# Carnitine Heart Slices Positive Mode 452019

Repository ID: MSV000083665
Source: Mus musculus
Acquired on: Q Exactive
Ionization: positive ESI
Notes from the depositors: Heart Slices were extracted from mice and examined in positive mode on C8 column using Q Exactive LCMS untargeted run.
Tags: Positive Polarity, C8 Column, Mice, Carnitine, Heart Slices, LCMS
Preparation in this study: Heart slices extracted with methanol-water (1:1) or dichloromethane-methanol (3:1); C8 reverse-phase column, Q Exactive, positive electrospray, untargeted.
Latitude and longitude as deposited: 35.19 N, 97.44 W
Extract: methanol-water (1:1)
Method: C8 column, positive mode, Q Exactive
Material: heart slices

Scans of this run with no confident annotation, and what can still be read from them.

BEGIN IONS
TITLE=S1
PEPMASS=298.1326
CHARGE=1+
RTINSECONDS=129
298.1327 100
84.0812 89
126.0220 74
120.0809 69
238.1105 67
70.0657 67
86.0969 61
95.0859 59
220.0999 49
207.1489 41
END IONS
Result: By mass alone: 120.0809 C8H10N+, 95.0859 C7H11+, 86.0969 C5H12N+, 84.0812 C5H10N+, 70.0657 C4H8N+. No formula scored well. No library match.

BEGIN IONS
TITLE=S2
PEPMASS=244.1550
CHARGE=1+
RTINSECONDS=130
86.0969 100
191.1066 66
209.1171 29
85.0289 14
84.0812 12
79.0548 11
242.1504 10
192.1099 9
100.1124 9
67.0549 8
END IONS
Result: Tentative formulas, best first: C12H22NO4+ 0.59. Assuming C12H22NO4+: assigned ions: 209.1171 C12H17O3+, 191.1066 C12H15O2+, 85.0289 C4H5O2+, 79.0548 C6H7+, 67.0549 C5H7+. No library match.

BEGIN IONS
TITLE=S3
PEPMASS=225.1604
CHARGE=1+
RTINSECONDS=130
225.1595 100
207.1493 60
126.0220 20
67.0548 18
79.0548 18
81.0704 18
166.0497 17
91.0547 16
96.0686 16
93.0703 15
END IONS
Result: Best ion formula, uncertain: C12H21N2O2+. The call may need more than this one scan.
Peak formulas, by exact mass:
225.1595: C12H21N2O2+ (precursor)
207.1493: C12H19N2O+ (loss of H2O)
93.0703: C7H9+ (loss of C5H12N2O2)
91.0547: C7H7+ (loss of C5H14N2O2)
81.0704: C6H9+ (loss of C6H12N2O2)
79.0548: C6H7+ (loss of C6H14N2O2)
67.0548: C5H7+ (loss of C7H14N2O2)
Possible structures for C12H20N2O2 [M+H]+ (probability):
8-(1-methylimidazol-2-yl)octanoic acid, Cn1ccnc1CCCCCCCC(=O)O (21%)
9-(1H-imidazol-2-yl)nonanoic acid, O=C(O)CCCCCCCCc1ncc[nH]1 (3%)
other (76%)

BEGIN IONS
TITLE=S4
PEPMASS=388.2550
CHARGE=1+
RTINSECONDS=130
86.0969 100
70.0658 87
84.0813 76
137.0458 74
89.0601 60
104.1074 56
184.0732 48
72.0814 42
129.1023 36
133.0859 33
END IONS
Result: By mass alone: 104.1074 C5H14NO+, 89.0601 C4H9O2+, 86.0969 C5H12N+, 84.0813 C5H10N+, 72.0814 C4H10N+, 70.0658 C4H8N+. No formula scored well. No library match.

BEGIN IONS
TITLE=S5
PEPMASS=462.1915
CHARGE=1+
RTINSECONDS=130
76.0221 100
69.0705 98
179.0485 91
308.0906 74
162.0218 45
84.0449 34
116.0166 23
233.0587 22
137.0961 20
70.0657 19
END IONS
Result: By mass alone: 84.0449 C4H6NO+, 70.0657 C4H8N+, 69.0705 C5H9+. Tentative formulas, best first: C19H32N3O8S+ 0.16. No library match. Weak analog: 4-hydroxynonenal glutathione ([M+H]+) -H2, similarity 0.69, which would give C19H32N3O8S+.

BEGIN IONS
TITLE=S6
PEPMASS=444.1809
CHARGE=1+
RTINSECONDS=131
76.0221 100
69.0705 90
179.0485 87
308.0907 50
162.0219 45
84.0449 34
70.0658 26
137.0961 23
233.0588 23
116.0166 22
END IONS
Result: Likely formula C19H29N3O7S ([M+H]+, ion C19H30N3O7S+).
Peak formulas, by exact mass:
308.0907: C10H18N3O6S+ (loss of C9H12O)
233.0588: C8H13N2O4S+
179.0485: C5H11N2O3S+
162.0219: C5H8NO3S+
137.0961: C9H13O+
116.0166: C4H6NOS+
84.0449: C4H6NO+
76.0221: C2H6NS+
70.0658: C4H8N+
69.0705: C5H9+
Possible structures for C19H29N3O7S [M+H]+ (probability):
CCCCC=CC=CC(=O)NC(CCC(=O)NC(CS)C(=O)NCC(=O)O)C(=O)O (in silico) (20%)
other (80%)

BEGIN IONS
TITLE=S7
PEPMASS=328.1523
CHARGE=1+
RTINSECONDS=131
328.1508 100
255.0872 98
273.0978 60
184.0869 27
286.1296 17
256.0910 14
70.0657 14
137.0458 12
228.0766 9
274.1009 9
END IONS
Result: By mass alone: 70.0657 C4H8N+. No formula scored well. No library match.

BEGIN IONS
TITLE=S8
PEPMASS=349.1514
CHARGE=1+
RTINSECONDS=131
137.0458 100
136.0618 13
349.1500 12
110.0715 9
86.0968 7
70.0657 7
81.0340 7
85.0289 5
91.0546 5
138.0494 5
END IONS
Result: By mass alone: 91.0546 C7H7+, 86.0968 C5H12N+, 85.0289 C4H5O2+, 81.0340 C5H5O+, 70.0657 C4H8N+. No formula scored well. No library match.
